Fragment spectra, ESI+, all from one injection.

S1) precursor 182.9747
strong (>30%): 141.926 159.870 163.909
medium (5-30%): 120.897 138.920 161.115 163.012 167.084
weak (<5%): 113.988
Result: Likely inorganic or metal-containing ion. Retention 1163 s.

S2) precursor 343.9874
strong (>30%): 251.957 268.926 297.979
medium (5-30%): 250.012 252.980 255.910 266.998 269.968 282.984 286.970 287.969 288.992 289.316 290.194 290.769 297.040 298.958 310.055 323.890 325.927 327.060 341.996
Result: Likely inorganic or metal-containing ion. Retention 171 s.

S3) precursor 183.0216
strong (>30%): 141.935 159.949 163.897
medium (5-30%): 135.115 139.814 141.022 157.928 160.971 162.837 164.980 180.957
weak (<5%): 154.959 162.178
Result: Likely inorganic or metal-containing ion. Retention 1147 s.

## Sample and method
Organism or sample type: Fungi
Instrument: amaZon X
Preparation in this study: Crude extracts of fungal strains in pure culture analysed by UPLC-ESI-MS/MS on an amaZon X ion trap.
Material: crude extract of pure fungal culture
Setting: root endosphere isolate
Method: UPLC-ESI-MS/MS, amaZon X
Study: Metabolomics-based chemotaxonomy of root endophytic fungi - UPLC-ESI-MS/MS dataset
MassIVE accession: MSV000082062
